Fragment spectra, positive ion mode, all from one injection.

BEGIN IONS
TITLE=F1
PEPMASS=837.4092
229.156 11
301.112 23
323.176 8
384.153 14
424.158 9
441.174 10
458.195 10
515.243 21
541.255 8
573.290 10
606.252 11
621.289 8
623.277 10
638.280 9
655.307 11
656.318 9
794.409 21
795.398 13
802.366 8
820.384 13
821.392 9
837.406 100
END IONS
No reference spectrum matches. No formula scored well. Neutral losses: NH3 to 820.384, H2O + NH3 to 802.366, C2H2O to 795.398, HNCO to 794.409. Retention time: 3.3 min.

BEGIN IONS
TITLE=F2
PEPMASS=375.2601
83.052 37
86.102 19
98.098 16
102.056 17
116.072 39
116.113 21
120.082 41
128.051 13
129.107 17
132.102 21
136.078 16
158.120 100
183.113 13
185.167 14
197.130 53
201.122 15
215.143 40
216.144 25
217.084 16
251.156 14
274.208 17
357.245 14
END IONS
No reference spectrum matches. No formula scored well. Retention time: 3.3 min.

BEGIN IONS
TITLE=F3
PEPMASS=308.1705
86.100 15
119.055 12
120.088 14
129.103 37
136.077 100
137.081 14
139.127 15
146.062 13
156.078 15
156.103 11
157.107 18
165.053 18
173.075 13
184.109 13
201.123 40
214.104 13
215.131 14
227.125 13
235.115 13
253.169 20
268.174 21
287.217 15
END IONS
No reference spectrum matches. No formula scored well. Low-mass fragments fit 129.103 C6H13N2O+. Retention time: 3.1 min.

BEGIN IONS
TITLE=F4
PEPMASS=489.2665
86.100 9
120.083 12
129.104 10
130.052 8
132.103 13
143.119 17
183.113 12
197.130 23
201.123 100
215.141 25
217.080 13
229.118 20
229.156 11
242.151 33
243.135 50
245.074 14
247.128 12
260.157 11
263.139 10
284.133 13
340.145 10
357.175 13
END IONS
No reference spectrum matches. No formula scored well. Low-mass fragments fit 132.103 C6H14NO2+. Retention time: 3.5 min.

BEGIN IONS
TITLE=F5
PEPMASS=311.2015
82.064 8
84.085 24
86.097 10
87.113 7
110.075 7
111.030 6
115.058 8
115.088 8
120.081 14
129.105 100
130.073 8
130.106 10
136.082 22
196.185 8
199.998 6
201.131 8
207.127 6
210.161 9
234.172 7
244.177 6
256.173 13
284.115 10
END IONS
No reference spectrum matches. No formula scored well. Low-mass fragments fit 120.081 C8H10N+, 86.097 C5H12N+. Retention time: 3.3 min.

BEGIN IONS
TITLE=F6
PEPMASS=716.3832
215.143 8 C15H19O+
316.218 5
336.149 5
357.173 5
383.160 5
386.176 5
398.200 6
496.243 6
497.242 9 C19H37N4O11+
500.307 13
514.243 8
517.246 5
609.314 8 C29H45N4O10+ (loss of C2H9N3O2)
627.332 11 C28H47N6O10+ (loss of C3H7NO2)
628.332 9 C27H46N7O10+ (loss of C4H8O2)
686.336 6 C29H48N7O12+ (loss of C2H6)
696.344 8
712.429 5
713.367 9
714.348 13
714.392 10
716.381 100 C31H54N7O12+ precursor
END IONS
Ion C31H54N7O12+, likely [M+H]+ of C31H53N7O12; structure open. This scan alone may not settle the call. Retention time: 3.4 min.

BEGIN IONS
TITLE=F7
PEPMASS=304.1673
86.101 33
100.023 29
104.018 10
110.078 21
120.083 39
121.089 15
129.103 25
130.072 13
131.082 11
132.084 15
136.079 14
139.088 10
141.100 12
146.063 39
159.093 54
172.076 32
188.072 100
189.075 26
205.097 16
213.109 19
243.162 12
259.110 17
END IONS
Ion formula probably C16H22N3O3+. This scan alone may not settle the call. Retention time: 3.2 min.

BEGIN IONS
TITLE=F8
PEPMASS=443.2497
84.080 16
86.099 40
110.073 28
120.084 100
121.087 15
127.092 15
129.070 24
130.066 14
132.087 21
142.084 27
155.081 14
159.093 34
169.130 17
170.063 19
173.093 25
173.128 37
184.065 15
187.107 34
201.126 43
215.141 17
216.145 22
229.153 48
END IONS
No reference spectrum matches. No formula scored well. Low-mass fragments fit 129.070 C10H9+, 84.080 C5H10N+. Often a marker: 84.080 (lysine or pipecolate immonium); isomers are possible. Retention time: 3.3 min.

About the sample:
Source: Homo sapiens
Instrument: maXis
Study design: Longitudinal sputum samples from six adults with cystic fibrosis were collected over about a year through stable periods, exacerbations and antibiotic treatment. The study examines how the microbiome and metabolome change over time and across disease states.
Sample metadata: clinical group: cystic fibrosis; extract: ethyl acetate and methanol; method: Bruker maXis Impact II, C18 reversed-phase LC-MS/MS; material: sputum
Dataset: Longitudinal CF Sputum Samples
Repository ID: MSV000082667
